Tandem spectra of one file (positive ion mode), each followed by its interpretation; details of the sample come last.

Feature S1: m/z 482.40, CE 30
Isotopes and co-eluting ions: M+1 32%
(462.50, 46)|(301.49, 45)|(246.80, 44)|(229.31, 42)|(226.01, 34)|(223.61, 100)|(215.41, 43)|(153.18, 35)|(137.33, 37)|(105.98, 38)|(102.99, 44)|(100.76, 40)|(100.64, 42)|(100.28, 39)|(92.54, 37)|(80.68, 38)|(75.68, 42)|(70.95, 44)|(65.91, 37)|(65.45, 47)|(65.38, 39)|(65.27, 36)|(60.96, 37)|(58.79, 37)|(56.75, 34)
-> Composition C25H56NO7+; not identified further. This scan alone may not settle the call. Eluted at 12.6 min.

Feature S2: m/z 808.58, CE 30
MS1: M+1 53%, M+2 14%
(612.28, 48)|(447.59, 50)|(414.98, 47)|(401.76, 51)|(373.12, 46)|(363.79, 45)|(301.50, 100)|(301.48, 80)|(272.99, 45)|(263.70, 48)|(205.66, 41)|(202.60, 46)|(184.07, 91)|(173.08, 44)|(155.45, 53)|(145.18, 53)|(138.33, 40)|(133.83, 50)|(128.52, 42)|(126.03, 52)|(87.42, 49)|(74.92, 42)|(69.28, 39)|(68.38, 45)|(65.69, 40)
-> Ion formula probably C44H84NNaO8P+. Another ion of the same compound would help confirm this. Eluted at 12.6 min.

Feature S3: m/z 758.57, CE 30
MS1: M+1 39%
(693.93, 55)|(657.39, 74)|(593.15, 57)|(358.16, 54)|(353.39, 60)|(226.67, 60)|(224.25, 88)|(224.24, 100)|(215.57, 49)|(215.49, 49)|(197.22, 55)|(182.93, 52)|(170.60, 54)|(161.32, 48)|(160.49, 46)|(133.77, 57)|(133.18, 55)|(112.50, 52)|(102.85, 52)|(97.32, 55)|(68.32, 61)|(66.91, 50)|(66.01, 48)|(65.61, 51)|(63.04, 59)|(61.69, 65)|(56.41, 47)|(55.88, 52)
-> Composition C42H81NO8P+; not identified further. This scan alone may not settle the call. Eluted at 12.6 min.

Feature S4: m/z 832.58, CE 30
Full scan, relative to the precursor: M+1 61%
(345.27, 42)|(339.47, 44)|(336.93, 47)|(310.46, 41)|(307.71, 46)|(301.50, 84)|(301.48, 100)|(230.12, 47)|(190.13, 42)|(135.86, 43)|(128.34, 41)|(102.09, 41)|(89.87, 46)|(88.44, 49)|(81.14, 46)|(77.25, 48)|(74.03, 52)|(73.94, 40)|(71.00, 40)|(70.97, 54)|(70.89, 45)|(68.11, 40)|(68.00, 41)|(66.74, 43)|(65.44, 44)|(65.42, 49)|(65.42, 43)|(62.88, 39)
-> Composition C46H84NNaO8P+; not identified further. Another ion of the same compound would help confirm this. Eluted at 12.7 min.

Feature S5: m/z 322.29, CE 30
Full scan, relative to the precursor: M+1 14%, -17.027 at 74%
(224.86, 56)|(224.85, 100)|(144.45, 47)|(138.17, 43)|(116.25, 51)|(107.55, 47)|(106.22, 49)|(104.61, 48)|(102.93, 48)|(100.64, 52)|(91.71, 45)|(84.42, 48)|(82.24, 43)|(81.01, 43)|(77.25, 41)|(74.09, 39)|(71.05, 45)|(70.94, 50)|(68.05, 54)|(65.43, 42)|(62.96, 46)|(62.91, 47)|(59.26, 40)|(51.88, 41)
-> Composition C17H40NO4+; not identified further. This scan alone may not settle the call. Eluted at 12.7 min.

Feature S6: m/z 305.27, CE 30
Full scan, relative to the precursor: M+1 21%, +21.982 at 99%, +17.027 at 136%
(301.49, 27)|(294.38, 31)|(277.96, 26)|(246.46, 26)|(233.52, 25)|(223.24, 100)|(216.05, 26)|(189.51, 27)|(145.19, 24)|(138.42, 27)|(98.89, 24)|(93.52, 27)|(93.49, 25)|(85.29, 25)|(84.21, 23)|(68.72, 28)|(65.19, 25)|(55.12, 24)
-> Ion formula probably C17H37O4+. Another ion of the same compound would help confirm this. Eluted at 12.7 min.

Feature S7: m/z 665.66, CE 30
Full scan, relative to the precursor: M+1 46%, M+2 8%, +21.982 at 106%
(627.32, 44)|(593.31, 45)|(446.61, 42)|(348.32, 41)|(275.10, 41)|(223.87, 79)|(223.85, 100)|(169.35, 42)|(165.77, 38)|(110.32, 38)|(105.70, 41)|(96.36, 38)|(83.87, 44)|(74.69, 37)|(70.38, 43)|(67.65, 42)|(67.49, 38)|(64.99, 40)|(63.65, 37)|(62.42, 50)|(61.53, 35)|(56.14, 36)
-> Ion formula probably C42H85N2O3+. This scan alone may not settle the call. Eluted at 12.7 min.

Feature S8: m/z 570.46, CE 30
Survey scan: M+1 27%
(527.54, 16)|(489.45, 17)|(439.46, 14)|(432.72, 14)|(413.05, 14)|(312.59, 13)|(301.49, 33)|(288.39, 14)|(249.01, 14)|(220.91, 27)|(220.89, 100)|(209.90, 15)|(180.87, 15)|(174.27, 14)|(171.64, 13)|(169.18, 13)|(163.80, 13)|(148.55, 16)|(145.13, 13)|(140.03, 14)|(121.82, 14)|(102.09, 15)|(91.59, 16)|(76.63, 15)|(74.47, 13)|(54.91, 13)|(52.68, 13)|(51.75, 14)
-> Composition C29H64NO9+; not identified further. This scan alone may not settle the call. Eluted at 12.7 min.

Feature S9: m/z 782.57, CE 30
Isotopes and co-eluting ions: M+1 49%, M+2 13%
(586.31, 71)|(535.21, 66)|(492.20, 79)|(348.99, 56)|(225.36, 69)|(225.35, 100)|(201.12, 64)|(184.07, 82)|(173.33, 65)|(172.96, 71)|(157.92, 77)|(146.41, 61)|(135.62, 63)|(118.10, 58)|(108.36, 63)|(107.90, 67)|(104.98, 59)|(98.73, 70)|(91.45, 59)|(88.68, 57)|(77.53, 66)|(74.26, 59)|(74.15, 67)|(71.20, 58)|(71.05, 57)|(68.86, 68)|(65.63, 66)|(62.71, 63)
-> Composition C42H82NNaO8P+; not identified further. This scan alone may not settle the call. Eluted at 12.7 min.

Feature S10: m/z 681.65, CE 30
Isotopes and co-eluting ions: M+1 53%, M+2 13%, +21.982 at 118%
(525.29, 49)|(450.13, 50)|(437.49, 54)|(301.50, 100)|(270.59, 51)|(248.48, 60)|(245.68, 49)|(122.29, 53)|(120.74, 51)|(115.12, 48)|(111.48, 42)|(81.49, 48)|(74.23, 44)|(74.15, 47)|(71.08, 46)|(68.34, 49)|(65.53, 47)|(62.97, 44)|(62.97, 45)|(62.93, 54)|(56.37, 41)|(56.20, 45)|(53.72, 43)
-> Composition C42H85N2O4+; not identified further. This scan alone may not settle the call. Eluted at 12.7 min.

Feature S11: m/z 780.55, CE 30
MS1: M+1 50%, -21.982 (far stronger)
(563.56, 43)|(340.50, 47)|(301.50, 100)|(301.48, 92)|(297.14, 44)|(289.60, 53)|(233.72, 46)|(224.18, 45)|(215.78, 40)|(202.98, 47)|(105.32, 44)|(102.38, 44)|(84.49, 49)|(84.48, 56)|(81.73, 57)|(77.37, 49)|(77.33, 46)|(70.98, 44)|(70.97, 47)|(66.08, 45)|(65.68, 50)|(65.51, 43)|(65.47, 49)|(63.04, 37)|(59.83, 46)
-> Composition C42H80NNaO8P+; not identified further. Another ion of the same compound would help confirm this. Eluted at 12.7 min.

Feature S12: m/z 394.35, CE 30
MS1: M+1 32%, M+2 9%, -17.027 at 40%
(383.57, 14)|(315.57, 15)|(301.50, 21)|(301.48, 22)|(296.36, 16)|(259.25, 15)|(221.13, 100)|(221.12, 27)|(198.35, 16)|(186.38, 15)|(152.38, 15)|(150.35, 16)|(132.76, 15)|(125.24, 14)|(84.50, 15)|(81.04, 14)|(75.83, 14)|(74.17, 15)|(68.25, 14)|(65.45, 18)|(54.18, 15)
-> Composition C21H48NO5+; not identified further. This scan alone may not settle the call. Eluted at 12.7 min.

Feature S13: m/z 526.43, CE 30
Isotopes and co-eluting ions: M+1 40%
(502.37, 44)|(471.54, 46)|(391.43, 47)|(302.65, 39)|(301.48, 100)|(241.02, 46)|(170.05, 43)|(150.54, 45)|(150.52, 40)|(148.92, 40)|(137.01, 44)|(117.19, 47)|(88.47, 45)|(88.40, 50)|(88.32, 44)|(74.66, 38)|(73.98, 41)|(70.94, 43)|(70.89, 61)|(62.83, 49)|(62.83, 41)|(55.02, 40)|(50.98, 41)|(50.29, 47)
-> Composition C27H60NO8+; not identified further. This scan alone may not settle the call. Eluted at 12.7 min.

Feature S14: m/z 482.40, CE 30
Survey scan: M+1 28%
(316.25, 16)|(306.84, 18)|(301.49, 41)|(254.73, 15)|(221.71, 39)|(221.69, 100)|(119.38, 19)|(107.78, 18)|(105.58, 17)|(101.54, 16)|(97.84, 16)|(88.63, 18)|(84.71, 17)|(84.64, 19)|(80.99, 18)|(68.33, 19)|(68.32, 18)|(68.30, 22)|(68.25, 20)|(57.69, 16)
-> Composition C25H56NO7+; not identified further. This scan alone may not settle the call. Eluted at 12.7 min.

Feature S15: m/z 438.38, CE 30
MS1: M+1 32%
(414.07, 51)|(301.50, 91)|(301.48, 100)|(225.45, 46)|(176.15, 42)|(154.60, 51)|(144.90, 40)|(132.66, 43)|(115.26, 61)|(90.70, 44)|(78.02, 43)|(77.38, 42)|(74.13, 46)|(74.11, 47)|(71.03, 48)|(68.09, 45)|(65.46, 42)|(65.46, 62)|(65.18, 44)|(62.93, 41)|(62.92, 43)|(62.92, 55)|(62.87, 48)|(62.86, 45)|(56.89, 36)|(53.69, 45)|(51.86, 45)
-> Composition C23H52NO6+; not identified further. This scan alone may not settle the call. Eluted at 12.7 min.

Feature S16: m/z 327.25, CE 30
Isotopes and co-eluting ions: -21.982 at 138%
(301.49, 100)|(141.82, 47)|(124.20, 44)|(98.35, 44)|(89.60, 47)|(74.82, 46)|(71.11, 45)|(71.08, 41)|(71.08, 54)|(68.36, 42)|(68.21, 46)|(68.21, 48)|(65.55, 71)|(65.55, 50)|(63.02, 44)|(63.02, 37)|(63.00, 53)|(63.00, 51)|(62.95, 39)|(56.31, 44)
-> Ion formula probably C17H36NaO4+. Another ion of the same compound would help confirm this. Eluted at 12.7 min.

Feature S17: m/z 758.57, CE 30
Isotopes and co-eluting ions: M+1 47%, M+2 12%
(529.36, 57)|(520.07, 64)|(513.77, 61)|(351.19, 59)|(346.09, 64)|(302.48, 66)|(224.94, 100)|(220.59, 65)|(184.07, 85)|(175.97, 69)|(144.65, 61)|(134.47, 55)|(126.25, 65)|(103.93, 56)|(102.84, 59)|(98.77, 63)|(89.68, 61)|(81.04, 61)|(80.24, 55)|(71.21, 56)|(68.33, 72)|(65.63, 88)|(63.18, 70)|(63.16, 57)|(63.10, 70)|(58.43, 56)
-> Composition C42H81NO8P+; not identified further. This scan alone may not settle the call. Eluted at 12.7 min.

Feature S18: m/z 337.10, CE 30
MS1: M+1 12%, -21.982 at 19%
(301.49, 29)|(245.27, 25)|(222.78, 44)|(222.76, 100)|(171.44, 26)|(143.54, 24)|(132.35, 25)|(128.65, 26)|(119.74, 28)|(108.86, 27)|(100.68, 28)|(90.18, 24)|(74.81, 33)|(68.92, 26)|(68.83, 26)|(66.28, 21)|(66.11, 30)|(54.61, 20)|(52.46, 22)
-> Ion formula probably C18H18NaO5+. Another ion of the same compound would help confirm this. Eluted at 12.7 min.

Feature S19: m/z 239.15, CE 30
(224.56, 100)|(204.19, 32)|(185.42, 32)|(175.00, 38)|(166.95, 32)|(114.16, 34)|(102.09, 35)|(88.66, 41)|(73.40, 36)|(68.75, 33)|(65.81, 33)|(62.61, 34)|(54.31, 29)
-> Composition C10H23O6+; not identified further. This scan alone may not settle the call. The spectrum may be mixed. Eluted at 12.8 min.

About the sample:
Acquired on: Thermo Q Exactive HF-X Orbitrap
Study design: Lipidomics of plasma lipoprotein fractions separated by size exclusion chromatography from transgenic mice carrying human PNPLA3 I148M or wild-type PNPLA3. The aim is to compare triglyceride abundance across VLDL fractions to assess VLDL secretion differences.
Method: reversed phase C30, polarity switching
Run type: pooled QC
This injection: sample source: Plasma VLDL Fraction; material: Blood (plasma); sec fraction: QC Pool
Project: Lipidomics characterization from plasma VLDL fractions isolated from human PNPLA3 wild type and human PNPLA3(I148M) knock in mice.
